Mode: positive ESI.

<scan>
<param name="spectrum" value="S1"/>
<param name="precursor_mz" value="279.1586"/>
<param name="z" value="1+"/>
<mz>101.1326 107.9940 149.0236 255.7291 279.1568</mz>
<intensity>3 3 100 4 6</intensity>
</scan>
Ion C16H23O4+, likely [M+H]+ of C16H22O4; structure open. Likely class: Benzene and substituted derivatives. It comes off at 28.5 min.
Structure candidates for C16H22O4 [M+H]+, most likely first: Diisobutyl phthalate, CC(C)COC(=O)c1ccccc1C(=O)OCC(C)C: 0.27; Dibutyl phthalate, CCCCOC(=O)c1ccccc1C(=O)OCCCC: 0.07; Octyl hydrogen phthalate, CCCCCCCCOC(=O)c1ccccc1C(=O)O: 0.07; something else: 0.59

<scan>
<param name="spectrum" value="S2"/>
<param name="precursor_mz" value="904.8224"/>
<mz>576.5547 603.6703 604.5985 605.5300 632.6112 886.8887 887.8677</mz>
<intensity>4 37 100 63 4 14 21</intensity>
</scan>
Tentative composition C57H108NO6+. The selected precursor is its M+2 isotope peak. It comes off at 28.2 min.

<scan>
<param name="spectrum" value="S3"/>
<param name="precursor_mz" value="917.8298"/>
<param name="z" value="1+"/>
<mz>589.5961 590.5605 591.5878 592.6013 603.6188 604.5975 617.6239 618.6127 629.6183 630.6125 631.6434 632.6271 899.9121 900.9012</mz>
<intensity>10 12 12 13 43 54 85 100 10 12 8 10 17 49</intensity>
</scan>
Tentative composition C57H109N2O6+. This ion alone may not settle the call. It comes off at 28.4 min.

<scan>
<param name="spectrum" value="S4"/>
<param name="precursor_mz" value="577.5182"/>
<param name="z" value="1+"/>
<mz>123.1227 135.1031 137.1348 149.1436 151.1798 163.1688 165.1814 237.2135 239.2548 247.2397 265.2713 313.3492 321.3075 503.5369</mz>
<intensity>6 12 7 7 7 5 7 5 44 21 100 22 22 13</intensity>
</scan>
The ion is C37H69O4+. This scan alone may not settle the call. It comes off at 28.2 min.

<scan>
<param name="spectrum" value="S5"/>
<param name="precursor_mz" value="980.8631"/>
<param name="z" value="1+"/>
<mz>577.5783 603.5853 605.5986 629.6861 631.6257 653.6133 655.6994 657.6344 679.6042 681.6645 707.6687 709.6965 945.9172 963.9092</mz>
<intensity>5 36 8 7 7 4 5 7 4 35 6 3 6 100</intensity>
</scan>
Main product ions: 707.6687 C49H87O2+, 657.6344 C48H81+, 603.5853 C44H75+. Tentative composition C63H114NO6+. Some main peaks are unassigned, so the spectrum may be mixed. It comes off at 28.6 min.

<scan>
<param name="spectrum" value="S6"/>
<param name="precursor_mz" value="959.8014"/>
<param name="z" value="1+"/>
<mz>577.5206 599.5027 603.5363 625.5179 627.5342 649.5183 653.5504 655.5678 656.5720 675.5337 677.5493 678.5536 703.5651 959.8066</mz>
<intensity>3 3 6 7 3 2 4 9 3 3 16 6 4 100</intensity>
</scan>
Fragments: 703.5651 C45H76NaO4+, 675.5337 C43H72NaO4+, 655.5678 C43H75O4+, 603.5363 C39H71O4+, 577.5206 C37H69O4+. Tentative composition C61H108NaO6+. It comes off at 28.6 min.

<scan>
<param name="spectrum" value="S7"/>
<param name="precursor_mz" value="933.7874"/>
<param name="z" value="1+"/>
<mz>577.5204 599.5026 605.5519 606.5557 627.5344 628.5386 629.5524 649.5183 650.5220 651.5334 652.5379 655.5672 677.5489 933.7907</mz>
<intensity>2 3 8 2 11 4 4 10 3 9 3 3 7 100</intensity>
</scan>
Assigned ions: 677.5489 C43H74NaO4+, 649.5183 C41H70NaO4+, 629.5524 C41H73O4+, 605.5519 C39H73O4+. Tentative composition C59H106NaO6+. It comes off at 28.6 min.

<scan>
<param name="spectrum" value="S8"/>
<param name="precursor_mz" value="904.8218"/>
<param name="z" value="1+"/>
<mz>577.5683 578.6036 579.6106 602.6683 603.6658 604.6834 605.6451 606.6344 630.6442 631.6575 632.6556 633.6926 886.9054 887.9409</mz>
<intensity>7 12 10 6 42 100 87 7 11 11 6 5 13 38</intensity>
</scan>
Tentative composition C57H108NO6+. The selected precursor is its M+2 isotope peak. It comes off at 28.3 min.

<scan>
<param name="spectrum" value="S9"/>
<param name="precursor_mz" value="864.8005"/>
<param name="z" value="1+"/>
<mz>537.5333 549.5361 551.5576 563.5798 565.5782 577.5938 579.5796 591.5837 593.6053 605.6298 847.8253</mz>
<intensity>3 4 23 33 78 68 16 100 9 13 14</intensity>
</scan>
Tentative composition C54H106NO6+. This scan alone may not settle the call. It comes off at 28.6 min.

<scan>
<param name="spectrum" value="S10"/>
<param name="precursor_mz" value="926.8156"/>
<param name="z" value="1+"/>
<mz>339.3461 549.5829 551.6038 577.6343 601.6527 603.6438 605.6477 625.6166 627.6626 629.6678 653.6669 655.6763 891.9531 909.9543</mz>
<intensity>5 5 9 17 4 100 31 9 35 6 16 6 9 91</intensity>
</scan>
The ion is C59H108NO6+. This scan alone may not settle the call. It comes off at 28.2 min.

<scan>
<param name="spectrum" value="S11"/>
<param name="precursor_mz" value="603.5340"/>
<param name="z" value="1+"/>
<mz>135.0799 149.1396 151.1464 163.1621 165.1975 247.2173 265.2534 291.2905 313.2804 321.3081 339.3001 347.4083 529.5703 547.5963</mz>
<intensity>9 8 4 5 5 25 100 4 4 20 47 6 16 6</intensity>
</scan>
Fragment formulas: 265.2534 C18H33O+, 135.0799 C9H11O+. Tentative composition C39H71O4+. It comes off at 28.3 min.

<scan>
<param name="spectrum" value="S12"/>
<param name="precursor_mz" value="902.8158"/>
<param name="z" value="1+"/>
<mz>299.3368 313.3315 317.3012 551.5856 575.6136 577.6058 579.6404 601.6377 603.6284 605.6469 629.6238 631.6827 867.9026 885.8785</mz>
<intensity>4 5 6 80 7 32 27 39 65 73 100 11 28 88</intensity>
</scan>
Main product ions: 629.6238 C43H81O2+, 575.6136 C40H79O+. The ion is C57H108NO6+. It comes off at 28.5 min.

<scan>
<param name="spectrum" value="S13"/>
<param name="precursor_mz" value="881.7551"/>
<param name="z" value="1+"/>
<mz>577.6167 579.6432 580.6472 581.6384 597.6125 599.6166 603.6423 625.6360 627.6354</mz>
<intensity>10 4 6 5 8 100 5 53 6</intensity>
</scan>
The ion is C55H102NaO6+. This scan alone may not settle the call. It comes off at 28.3 min.

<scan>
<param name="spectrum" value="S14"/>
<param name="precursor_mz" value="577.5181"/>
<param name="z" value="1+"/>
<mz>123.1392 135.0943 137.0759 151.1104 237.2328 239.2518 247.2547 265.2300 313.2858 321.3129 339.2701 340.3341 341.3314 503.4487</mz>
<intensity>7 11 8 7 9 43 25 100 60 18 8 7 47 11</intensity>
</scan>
The ion is C37H69O4+. This scan alone may not settle the call. It comes off at 28.4 min.

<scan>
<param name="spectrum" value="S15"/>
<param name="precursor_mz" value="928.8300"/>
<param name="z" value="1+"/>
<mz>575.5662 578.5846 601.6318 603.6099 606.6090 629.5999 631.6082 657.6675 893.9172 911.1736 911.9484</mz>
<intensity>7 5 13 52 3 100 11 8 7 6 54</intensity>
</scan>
Tentative composition C59H110NO6+. It comes off at 28.3 min.

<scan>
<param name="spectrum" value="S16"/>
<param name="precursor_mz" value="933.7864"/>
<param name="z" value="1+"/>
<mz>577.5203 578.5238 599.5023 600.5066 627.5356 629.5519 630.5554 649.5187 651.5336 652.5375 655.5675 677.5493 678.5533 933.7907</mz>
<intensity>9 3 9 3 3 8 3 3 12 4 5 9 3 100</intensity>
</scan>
Assigned ions: 677.5493 C43H74NaO4+, 655.5675 C43H75O4+, 649.5187 C41H70NaO4+, 629.5519 C41H73O4+, 627.5356 C41H71O4+, 577.5203 C37H69O4+. Ion C59H106NaO6+, likely [M+Na]+ of C59H106O6; structure open. Likely class: Glycerolipids. It comes off at 28.5 min.

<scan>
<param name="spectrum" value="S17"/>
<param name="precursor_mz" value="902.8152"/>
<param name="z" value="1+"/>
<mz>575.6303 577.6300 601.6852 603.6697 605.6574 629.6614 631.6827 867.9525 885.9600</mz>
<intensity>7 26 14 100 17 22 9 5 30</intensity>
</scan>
Assigned ions: 629.6614 C44H85O+, 577.6300 C40H81O+. Tentative composition C57H108NO6+. It comes off at 28.4 min.

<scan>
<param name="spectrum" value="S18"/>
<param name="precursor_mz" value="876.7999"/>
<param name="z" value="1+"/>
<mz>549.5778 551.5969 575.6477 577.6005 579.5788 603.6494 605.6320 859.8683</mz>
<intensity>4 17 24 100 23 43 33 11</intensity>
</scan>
The ion is C55H106NO6+. This scan alone may not settle the call. It comes off at 28.5 min.

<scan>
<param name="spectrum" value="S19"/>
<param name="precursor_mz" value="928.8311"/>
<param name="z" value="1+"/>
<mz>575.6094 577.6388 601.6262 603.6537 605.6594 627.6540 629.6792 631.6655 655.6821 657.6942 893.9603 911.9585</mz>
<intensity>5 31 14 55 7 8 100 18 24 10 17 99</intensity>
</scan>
Tentative composition C59H110NO6+. It comes off at 28.4 min.

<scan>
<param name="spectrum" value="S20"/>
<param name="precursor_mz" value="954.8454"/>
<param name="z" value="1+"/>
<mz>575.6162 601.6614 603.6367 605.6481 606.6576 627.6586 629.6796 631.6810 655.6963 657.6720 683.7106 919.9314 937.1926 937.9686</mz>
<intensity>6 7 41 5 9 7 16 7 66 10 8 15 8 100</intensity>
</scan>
Tentative composition C61H112NO6+. This scan alone may not settle the call. It comes off at 28.4 min.

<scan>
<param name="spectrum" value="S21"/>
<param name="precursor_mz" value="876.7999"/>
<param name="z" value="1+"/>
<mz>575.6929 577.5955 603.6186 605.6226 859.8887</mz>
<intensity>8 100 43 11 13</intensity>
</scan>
The ion is C55H106NO6+. This scan alone may not settle the call. It comes off at 28.3 min.

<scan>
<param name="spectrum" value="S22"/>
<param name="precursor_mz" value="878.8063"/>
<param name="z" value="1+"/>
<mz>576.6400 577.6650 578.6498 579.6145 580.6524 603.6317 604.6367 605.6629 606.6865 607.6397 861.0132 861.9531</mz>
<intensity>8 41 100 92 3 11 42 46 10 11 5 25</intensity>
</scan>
Tentative composition C55H106NO6+. The selected precursor is its M+2 isotope peak. It comes off at 28.3 min.

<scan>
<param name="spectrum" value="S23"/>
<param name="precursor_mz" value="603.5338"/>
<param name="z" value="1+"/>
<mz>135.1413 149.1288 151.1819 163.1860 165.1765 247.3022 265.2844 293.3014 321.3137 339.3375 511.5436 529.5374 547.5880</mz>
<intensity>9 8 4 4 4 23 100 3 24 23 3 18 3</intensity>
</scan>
Tentative composition C39H71O4+. It comes off at 28.2 min.

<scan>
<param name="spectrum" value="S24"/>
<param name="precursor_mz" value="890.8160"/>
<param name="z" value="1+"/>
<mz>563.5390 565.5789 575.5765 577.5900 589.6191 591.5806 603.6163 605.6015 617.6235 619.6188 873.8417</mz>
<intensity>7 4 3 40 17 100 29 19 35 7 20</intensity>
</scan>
Tentative composition C56H108NO6+. This scan alone may not settle the call. It comes off at 28.6 min.

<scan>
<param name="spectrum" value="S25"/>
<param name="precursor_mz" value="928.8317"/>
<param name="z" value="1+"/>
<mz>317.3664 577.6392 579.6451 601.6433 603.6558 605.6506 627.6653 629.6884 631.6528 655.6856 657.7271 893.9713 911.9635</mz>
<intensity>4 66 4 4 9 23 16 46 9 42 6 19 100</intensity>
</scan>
Tentative composition C59H110NO6+. It comes off at 28.5 min.

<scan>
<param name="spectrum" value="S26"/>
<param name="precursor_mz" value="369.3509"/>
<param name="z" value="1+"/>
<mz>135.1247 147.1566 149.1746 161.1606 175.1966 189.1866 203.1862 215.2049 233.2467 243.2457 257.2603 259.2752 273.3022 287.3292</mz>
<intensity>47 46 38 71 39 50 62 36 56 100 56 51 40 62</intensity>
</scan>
The ion is C27H45+. This scan alone may not settle the call. Some main peaks are unassigned, so the spectrum may be mixed. It comes off at 28.6 min.

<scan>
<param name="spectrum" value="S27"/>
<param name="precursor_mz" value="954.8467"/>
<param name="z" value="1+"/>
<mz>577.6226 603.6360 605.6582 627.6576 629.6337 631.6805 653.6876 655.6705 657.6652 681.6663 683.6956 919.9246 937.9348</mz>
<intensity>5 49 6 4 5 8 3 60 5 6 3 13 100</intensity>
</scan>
Tentative composition C61H112NO6+. This scan alone may not settle the call. Some main peaks are unassigned, so the spectrum may be mixed. It comes off at 28.5 min.

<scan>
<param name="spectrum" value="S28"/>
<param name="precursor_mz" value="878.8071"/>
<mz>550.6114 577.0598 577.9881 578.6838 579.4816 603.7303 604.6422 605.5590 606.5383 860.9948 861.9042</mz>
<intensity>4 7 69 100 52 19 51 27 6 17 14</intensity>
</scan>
Tentative composition C55H106NO6+. The selected precursor is its M+2 isotope peak. It comes off at 28.2 min.

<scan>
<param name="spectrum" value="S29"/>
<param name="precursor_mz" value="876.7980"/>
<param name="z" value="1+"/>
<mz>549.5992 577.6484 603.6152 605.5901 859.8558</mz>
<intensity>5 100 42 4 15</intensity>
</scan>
Tentative composition C55H106NO6+. This scan alone may not settle the call. It comes off at 28.2 min.

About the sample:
Source: Homo sapiens
MS platform: LTQ Orbitrap Velos
Extract: chloroform/methanol lipid phase (MPLEx)
Treatment: mock infection (no virus)
Time: 24 h
Method: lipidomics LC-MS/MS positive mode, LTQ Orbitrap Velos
Material: hepatocarcinoma cell line cells
Title: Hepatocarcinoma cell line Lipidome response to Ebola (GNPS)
